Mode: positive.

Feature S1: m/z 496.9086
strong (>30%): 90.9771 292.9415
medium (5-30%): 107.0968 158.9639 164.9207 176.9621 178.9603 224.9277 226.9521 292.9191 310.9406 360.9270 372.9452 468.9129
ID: Reads as inorganic or metal-containing ion. Estimated probability 0.80. Retention time: 0.6 min.

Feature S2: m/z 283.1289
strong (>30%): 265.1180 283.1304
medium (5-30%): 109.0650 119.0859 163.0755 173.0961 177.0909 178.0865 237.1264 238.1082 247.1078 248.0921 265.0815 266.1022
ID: The ion is C13H19N2O5+. Estimated probability 0.98. Retention time: 1.6 min.
Peaks: 283.1304 = C13H19N2O5+ (precursor); 266.1022 = C13H16NO5+ loss of NH3; 248.0921 = C13H14NO4+ loss of H2O + NH3; 247.1078 = C13H15N2O3+ loss of 2 H2O; 238.1082 = C12H16NO4+ loss of CH3NO; 178.0865 = C10H12NO2+ loss of C3H7NO3; 177.0909 = C11H13O2+ loss of C2H6N2O3; 163.0755 = C10H11O2+ loss of C3H8N2O3; 119.0859 = C9H11+ loss of C4H8N2O5; 109.0650 = C7H9O+ loss of C6H10N2O4

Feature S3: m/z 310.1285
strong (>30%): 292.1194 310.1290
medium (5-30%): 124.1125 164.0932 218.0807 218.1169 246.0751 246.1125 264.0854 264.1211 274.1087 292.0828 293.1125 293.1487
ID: Tentative composition C15H20NO6+. This ion alone may not settle the call. Estimated probability 0.90. Retention time: 3.0 min.
Peaks: 310.1290 = C15H20NO6+ (precursor); 292.1194 = C15H18NO5+ loss of H2O; 274.1087 = C15H16NO4+ loss of 2 H2O; 246.1125 = C14H16NO3+ loss of CH2O2 + H2O; 164.0932 = C6H14NO4+ loss of C9H6O2; 124.1125 = C8H14N+ loss of C7H6O6

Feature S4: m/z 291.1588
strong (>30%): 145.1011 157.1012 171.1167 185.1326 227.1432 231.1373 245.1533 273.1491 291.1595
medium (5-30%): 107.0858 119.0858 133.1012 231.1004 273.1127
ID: The ion is C17H23O4+. Estimated probability 1.00. Retention time: 7.3 min.
Peaks: 291.1595 = C17H23O4+ (precursor); 273.1491 = C17H21O3+ loss of H2O; 227.1432 = C16H19O+ loss of CH2O2 + H2O; 185.1326 = C14H17+ loss of C3H6O4; 119.0858 = C9H11+ loss of C8H12O4; 107.0858 = C8H11+ loss of C9H12O4

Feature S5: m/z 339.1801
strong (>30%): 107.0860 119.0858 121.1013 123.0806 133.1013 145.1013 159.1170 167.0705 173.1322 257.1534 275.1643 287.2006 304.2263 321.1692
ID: C18H27O6+; most likely C18H26O6 as [M+H]+. No structure assigned. Estimated probability 0.94. Retention time: 7.5 min.
Peaks: 275.1643 = C17H23O3+ loss of CH2O2 + H2O; 257.1534 = C17H21O2+ loss of CH6O4; 173.1322 = C13H17+ loss of C5H10O6; 167.0705 = C9H11O3+ loss of C9H16O3; 123.0806 = C8H11O+; 121.1013 = C9H13+; 119.0858 = C9H11+; 107.0860 = C8H11+

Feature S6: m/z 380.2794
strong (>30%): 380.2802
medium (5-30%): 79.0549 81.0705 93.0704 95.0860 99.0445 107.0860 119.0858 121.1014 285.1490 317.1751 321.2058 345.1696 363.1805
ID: C22H38NO4+; most likely C22H38NO4 as [M]+. No structure assigned. Estimated probability 0.84. Retention time: 8.6 min.
Peaks: 380.2802 = C22H38NO4+ (precursor); 321.2058 = C19H29O4+ loss of C3H9N; 121.1014 = C9H13+; 119.0858 = C9H11+; 107.0860 = C8H11+; 99.0445 = C5H7O2+; 95.0860 = C7H11+; 93.0704 = C7H9+; 81.0705 = C6H9+; 79.0549 = C6H7+
Candidates for C22H38NO4 [M]+, with the chance of each: 0.12 CCC=CCC=CCC=CCCCC(=O)OC(CC[N+](C)(C)C)CC(=O)O (in silico); 0.88 something else

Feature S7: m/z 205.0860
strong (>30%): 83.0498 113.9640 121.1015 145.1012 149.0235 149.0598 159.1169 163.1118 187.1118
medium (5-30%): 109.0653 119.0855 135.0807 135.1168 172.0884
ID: Tentative composition C12H13O3+. Estimated probability 0.80. Retention time: 10.0 min.
Peaks: 149.0598 = C9H9O2+ loss of C3H4O; 149.0235 = C8H5O3+ loss of C4H8; 135.0807 = C9H11O+ loss of C3H2O2; 121.1015 = C9H13+ loss of C3O3; 119.0855 = C9H11+ loss of C3H2O3; 109.0653 = C7H9O+ loss of C5H4O2; 83.0498 = C5H7O+ loss of C7H6O2

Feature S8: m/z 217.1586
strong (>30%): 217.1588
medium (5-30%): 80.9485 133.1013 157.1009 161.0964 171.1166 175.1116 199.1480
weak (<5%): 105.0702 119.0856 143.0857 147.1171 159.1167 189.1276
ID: The ion is C15H21O+. Estimated probability 1.00. Retention time: 10.2 min.
Peaks: 217.1588 = C15H21O+ (precursor); 199.1480 = C15H19+ loss of H2O; 189.1276 = C13H17O+ loss of C2H4; 175.1116 = C12H15O+ loss of C3H6; 161.0964 = C11H13O+ loss of C4H8; 147.1171 = C11H15+ loss of C4H6O; 143.0857 = C11H11+ loss of C4H10O; 119.0856 = C9H11+ loss of C6H10O; 105.0702 = C8H9+ loss of C7H12O

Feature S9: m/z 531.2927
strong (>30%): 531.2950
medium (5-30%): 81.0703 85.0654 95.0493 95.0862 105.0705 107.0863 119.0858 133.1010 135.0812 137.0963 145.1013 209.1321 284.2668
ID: Tentative composition C28H44NaO8+. Likely class: Prenol lipids. Estimated probability 0.61. Retention time: 10.3 min.
Peaks: 531.2950 = C28H44NaO8+ (precursor); 209.1321 = C16H17+; 137.0963 = C9H13O+; 135.0812 = C9H11O+; 119.0858 = C9H11+; 107.0863 = C8H11+; 105.0705 = C8H9+; 95.0862 = C7H11+; 95.0493 = C6H7O+; 85.0654 = C5H9O+; 81.0703 = C6H9+

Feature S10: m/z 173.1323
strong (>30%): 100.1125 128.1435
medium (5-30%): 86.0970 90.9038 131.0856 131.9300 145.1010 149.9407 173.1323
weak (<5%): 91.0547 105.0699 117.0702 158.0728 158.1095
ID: Tentative composition C13H17+. This spectrum alone may not be enough to confirm it. Some main peaks are unassigned, so the spectrum may be mixed. Retention time: 10.7 min.

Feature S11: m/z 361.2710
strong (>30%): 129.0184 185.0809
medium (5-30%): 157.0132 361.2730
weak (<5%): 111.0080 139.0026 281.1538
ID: The ion is C21H38NaO3+. This ion alone may not settle the call. Some main peaks are unassigned, so the spectrum may be mixed. Retention time: 10.8 min.

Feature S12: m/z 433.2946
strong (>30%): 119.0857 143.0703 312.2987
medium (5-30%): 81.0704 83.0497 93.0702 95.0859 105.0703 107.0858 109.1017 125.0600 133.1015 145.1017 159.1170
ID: Low-mass fragments fit 143.0703 C7H11O3+, 125.0600 C7H9O2+, 119.0857 C9H11+, 109.1017 C8H13+, 107.0858 C8H11+, 105.0703 C8H9+, 95.0859 C7H11+, 93.0702 C7H9+, 83.0497 C5H7O+, 81.0704 C6H9+. No confident formula. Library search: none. Retention time: 10.8 min.

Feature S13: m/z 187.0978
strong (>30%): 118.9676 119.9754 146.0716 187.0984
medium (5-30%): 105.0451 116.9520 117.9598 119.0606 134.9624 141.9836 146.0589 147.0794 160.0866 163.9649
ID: Tentative composition C10H11N4+. Retention time: 12.8 min.

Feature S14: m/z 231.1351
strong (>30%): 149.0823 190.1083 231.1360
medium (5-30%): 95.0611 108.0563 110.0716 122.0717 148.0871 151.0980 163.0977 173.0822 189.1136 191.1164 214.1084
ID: Tentative composition C11H15N6+. Estimated probability 0.57. Retention time: 12.8 min.
Peaks: 231.1360 = C11H15N6+ (precursor); 214.1084 = C11H12N5+ loss of NH3; 191.1164 = C9H13N5+•; 189.1136 = C10H13N4+ loss of CH2N2; 173.0822 = C9H9N4+ loss of C2H6N2; 163.0977 = C8H11N4+ loss of C3H4N2; 151.0980 = C7H11N4+ loss of C4H4N2; 149.0823 = C7H9N4+ loss of C4H6N2; 148.0871 = C8H10N3+ loss of C3H5N3; 122.0717 = C6H8N3+ loss of C5H7N3; 110.0716 = C5H8N3+ loss of C6H7N3; 108.0563 = C5H6N3+ loss of C6H9N3; 95.0611 = C5H7N2+ loss of C6H8N4

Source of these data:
Source given for the study: environmental samples
MS platform: Q Exactive
Preparation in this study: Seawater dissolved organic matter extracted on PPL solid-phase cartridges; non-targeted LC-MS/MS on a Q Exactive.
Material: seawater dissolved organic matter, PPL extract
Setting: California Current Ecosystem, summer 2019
Extract: PPL solid-phase extraction
Study: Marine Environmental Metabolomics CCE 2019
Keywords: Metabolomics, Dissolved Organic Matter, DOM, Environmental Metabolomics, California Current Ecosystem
